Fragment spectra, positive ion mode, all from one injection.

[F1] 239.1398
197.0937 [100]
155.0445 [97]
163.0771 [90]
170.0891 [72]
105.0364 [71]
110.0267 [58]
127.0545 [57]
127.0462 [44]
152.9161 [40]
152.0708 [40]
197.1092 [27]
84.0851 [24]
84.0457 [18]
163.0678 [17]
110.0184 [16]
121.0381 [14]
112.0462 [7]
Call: Mass differences fit C3H6 to 197.0937. tR 181 s.

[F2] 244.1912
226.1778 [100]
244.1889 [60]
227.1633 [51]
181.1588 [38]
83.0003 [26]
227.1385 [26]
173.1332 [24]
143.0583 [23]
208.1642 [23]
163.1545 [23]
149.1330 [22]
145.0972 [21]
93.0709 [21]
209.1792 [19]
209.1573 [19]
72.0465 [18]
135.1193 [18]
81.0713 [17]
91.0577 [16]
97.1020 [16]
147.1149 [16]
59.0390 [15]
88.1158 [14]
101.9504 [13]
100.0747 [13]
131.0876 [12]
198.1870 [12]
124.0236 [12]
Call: Mass differences fit CH2O2 to 198.1870. By mass alone: 97.1020 C7H13+. tR 181 s.

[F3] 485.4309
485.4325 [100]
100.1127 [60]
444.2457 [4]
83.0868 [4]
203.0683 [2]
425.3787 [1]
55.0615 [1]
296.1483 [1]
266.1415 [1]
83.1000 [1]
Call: By mass alone: 100.1127 C6H14N+. Candidate ion formulas, none certain: C28H57N2O4+ (48% of fragment height). tR 196 s.

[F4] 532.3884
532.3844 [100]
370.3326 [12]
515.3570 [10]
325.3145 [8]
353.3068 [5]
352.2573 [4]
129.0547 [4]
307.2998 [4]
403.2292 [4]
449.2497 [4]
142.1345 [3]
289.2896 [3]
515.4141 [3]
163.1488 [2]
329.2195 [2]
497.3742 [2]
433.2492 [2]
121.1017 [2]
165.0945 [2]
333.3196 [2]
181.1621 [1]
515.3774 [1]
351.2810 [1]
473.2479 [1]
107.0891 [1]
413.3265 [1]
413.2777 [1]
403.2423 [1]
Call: By mass alone: 163.1488 C12H19+, 121.1017 C9H13+. tR 253 s.

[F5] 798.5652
798.5624 [100] = C44H81NO9P+ (precursor)
391.2841 [33] = C24H39O4+
780.5513 [23] = C44H79NO8P+ loss of H2O
184.0722 [14] = C9H12O4+•
149.0233 [6] = C8H5O3+
279.1583 [4] = C16H23O4+
167.0318 [2]
261.1486 [1]
657.5046 [1]
521.4445 [1]
408.3004 [1]
113.1323 [1]
Call: C44H81NO9P+; most likely C44H80NO9P as [M+H]+. No structure assigned. Class: Glycerophospholipids. tR 270 s.

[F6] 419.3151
419.3159 [100] = C26H43O4+ (precursor)
149.0232 [64] = C8H5O3+
71.0875 [12]
293.1749 [10] = C17H25O4+
275.1639 [10] = C17H23O3+
127.1477 [9] = C9H19+
85.1021 [8] = C6H13+
167.0340 [6] = C8H7O4+
57.0733 [4]
336.1980 [1]
121.0289 [1]
88.1141 [1]
363.1826 [1]
89.1148 [1]
Call: [M+H]+ of C26H42O4; probably Diisononyl phthalate, CC(C)CCCCCCOC(=O)c1ccccc1C(=O)OCCCCCCC(C)C or a near isomer. tR 275 s.
Structure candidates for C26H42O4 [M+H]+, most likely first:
  Diisononyl phthalate, CC(C)CCCCCCOC(=O)c1ccccc1C(=O)OCCCCCCC(C)C 76%
  Bis(3,5,5-trimethylhexyl) phthalate, CC(CCOC(=O)c1ccccc1C(=O)OCCC(C)CC(C)(C)C)CC(C)(C)C 8%
  not listed 16%

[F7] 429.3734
165.0911 [100] = C10H13O2+
429.3737 [57] = C29H49O2+ (precursor)
205.1206 [7]
137.0971 [4] = C9H13O+
88.1142 [3]
179.1038 [2]
383.3344 [2]
370.2552 [1]
177.0940 [1]
102.1287 [1]
191.1101 [1]
163.1119 [1]
89.1169 [1]
412.3940 [1]
Call: Ion formula C29H49O2+; adduct and structure open. This scan alone may not settle the call. tR 309 s.

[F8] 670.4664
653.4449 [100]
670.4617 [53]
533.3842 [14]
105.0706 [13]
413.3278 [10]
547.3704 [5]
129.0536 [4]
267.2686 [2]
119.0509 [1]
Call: Mass differences fit NH3 to 653.4449. By mass alone: 105.0706 C8H9+. tR 342 s.

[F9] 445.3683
445.3662 [100] = C29H49O3+ (precursor)
403.3572 [38] = C27H47O2+ loss of C2H2O
385.2795 [28]
427.3625 [8]
428.3666 [8] = C29H48O2+•
417.3737 [7] = C28H49O2+ loss of CO
399.3626 [6] = C28H47O+ loss of CH2O2
167.0724 [5]
376.2644 [5]
137.0596 [5] = C8H9O2+
347.3011 [4]
165.0905 [4] = C10H13O2+
307.3055 [3]
409.3468 [3] = C29H45O+ loss of 2 H2O
181.0855 [3] = C10H13O3+
221.1182 [3] = C13H17O3+
385.3495 [3] = C27H45O+ loss of C2H4O2
245.1508 [3]
162.9467 [3]
203.1020 [2]
386.2784 [2]
139.0747 [2] = C8H11O2+
428.3975 [2]
389.3162 [2]
179.1096 [2]
185.1151 [2]
135.1198 [2]
151.0806 [2]
Call: Best ion formula, uncertain: C29H49O3+. tR 386 s.

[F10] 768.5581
627.5338 [100] = C41H71O4+
184.0735 [51] = C5H15NO4P+
579.5316 [4]
341.3089 [2]
Call: Best ion formula, uncertain: C43H79NO8P+. This scan alone may not settle the call. tR 406 s.

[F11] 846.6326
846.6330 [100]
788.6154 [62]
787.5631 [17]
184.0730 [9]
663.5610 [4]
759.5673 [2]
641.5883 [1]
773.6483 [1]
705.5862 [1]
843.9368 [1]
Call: Best ion formula, uncertain: C48H90NNaO7P+. tR 445 s.

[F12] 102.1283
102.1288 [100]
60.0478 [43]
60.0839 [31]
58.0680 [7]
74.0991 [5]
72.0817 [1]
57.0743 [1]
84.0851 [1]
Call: Best ion formula, uncertain: C6H16N+. tR 474 s.

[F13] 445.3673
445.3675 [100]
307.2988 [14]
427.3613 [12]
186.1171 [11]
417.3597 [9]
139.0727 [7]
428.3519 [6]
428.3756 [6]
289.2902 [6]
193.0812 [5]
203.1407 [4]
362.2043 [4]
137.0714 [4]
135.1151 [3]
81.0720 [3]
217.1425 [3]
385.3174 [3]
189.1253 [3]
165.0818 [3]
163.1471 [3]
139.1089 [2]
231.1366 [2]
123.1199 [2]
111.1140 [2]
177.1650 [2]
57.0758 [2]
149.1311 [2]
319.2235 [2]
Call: Best ion formula, uncertain: C29H49O3+. tR 510 s.

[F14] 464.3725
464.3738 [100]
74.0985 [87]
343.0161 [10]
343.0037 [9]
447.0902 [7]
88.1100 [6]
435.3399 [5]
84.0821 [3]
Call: Best ion formula, uncertain: C28H50NO4+. This scan alone may not settle the call. tR 513 s.

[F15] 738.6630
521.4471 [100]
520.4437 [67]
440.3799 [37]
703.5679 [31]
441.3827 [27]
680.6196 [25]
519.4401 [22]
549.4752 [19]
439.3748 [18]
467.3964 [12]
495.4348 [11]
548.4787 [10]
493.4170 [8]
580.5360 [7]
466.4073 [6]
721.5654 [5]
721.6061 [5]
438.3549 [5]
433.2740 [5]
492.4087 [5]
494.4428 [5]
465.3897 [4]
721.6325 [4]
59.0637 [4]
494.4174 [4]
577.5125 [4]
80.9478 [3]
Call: Ion formula C45H88NO6+; adduct and structure open. tR 549 s.

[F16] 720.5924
369.3527 [100] = C27H45+
720.5900 [91] = C47H78NO4+ (precursor)
579.5295 [16]
703.5361 [7]
335.2234 [7] = C20H31O4+
605.5530 [7] = C39H73O4+
317.2190 [6]
685.6125 [6]
147.1171 [4] = C11H15+
685.5615 [4]
703.5778 [3]
305.2509 [3]
161.1349 [3]
273.2599 [2]
243.2116 [2]
135.1163 [2]
579.5750 [2]
339.2798 [2]
149.1328 [2]
330.1653 [2]
317.2033 [2]
175.1473 [2]
193.1919 [2]
257.2210 [2]
383.3510 [2]
165.1728 [2]
184.0824 [1]
399.3603 [1]
Call: Tentatively CCCCCC(O)C=CC1C(=O)C=CC1CC=CCCCC(=O)OC1CCC2(C)C(=CCC3C2CCC2(C)C(C(C)CCCC(C)C)CCC32)C1 (C47H74O4, [M+NH4]+). Class: Steroids and steroid derivatives. tR 557 s.
Structure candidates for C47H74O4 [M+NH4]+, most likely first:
  CCCCCC(O)C=CC1C(=O)C=CC1CC=CCCCC(=O)OC1CCC2(C)C(=CCC3C2CCC2(C)C(C(C)CCCC(C)C)CCC32)C1 69%
  not listed 31%

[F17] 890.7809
890.7689 [100]
855.7420 [73] = C55H99O6+ loss of H2O + NH3
577.5157 [29]
599.5028 [17]
573.4872 [15] = C37H65O4+
617.5081 [10]
873.7458 [9]
616.4990 [8]
591.4914 [7]
593.5066 [7]
576.5076 [7]
837.7303 [7] = C55H97O5+ loss of 2 H2O + NH3
592.4987 [6]
603.5312 [6]
590.4850 [4]
575.4991 [4]
261.2222 [4] = C18H29O+
601.5195 [3] = C39H69O4+
339.2928 [2]
615.4853 [2]
602.5172 [2]
872.7424 [2]
243.2078 [1]
595.5287 [1]
317.2454 [1]
615.5048 [1]
313.2722 [1]
Call: Best ion formula, uncertain: C55H104NO7+. tR 558 s.

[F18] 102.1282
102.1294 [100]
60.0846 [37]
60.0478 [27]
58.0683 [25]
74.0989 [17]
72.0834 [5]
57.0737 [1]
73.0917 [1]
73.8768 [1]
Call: Best ion formula, uncertain: C6H16N+. Much of the strong signal is not assigned to this ion. tR 676 s.

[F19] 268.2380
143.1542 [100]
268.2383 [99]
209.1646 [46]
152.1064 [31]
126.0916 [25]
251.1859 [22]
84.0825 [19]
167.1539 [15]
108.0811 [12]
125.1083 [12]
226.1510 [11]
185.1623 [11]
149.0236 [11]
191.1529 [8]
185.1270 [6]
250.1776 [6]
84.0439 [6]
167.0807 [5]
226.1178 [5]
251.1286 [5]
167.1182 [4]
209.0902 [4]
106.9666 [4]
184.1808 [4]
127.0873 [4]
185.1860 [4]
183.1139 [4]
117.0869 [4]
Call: Mass differences fit C3H9N to 209.1646. By mass alone: 167.1539 C10H19N2+, 143.1542 C8H19N2+, 125.1083 C7H13N2+, 108.0811 C7H10N+, 84.0439 C4H6NO+. Candidate ion formulas, none certain: C15H30N3O+ (56% of fragment height). tR 1079 s.

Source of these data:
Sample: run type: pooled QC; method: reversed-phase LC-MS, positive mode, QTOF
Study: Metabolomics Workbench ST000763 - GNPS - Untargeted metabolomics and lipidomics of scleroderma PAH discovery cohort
